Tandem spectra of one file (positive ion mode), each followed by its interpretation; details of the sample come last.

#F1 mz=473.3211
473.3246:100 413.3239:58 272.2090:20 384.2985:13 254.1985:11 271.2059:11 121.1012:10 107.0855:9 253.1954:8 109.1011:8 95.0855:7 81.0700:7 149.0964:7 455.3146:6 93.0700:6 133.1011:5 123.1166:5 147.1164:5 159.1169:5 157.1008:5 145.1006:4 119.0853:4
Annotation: Fragments with one fitting formula: 159.1169 C12H15+, 157.1008 C12H13+, 149.0964 C10H13O+, 147.1164 C11H15+, 133.1011 C10H13+, 123.1166 C9H15+, 119.0853 C9H11+, 109.1011 C8H13+, 107.0855 C8H11+, 95.0855 C7H11+, 93.0700 C7H9+, 81.0700 C6H9+. Retention time: 4.8 min.

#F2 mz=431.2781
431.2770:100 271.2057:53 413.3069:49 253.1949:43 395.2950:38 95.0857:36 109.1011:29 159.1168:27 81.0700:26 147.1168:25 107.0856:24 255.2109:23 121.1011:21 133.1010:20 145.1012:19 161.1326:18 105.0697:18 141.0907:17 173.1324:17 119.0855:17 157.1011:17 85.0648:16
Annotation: [M+Na]+ of C24H40O5; a weak lead is cholic acid, CC(CCC(=O)O)C1CCC2C3C(O)CC4CC(O)CCC4(C)C3CC(O)C12C or something close to it. Likely class: Steroids and steroid derivatives. This scan alone may not settle the call. Retention time: 4.7 min.
Assigned peaks: m/z 431.2770 precursor; m/z 271.2057 C19H27O+; m/z 255.2109 C19H27+; m/z 173.1324 C13H17+; m/z 161.1326 C12H17+; m/z 159.1168 C12H15+; m/z 157.1011 C12H13+; m/z 147.1168 C11H15+; m/z 145.1012 C11H13+; m/z 141.0907 C8H13O2+; m/z 133.1010 C10H13+; m/z 119.0855 C9H11+; m/z 109.1011 C8H13+; m/z 107.0856 C8H11+; m/z 105.0697 C8H9+; m/z 95.0857 C7H11+; m/z 85.0648 C5H9O+; m/z 81.0700 C6H9+

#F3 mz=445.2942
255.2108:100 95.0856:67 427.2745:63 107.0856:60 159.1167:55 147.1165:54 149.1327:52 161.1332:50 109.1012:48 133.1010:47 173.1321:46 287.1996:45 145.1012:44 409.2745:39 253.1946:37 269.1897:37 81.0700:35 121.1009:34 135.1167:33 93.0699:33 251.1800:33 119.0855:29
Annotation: Tentative composition C27H41O5+. Retention time: 4.8 min.
Assigned peaks: m/z 409.2745 C27H37O3+; m/z 287.1996 C19H27O2+; m/z 269.1897 C19H25O+; m/z 255.2108 C19H27+; m/z 253.1946 C19H25+; m/z 251.1800 C19H23+; m/z 173.1321 C13H17+; m/z 161.1332 C12H17+; m/z 159.1167 C12H15+; m/z 149.1327 C11H17+; m/z 147.1165 C11H15+; m/z 145.1012 C11H13+; m/z 133.1010 C10H13+; m/z 119.0855 C9H11+; m/z 109.1012 C8H13+; m/z 107.0856 C8H11+; m/z 95.0856 C7H11+; m/z 93.0699 C7H9+; m/z 81.0700 C6H9+

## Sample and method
Source given for the study: environmental samples
Mass spectrometer: Q Exactive
Study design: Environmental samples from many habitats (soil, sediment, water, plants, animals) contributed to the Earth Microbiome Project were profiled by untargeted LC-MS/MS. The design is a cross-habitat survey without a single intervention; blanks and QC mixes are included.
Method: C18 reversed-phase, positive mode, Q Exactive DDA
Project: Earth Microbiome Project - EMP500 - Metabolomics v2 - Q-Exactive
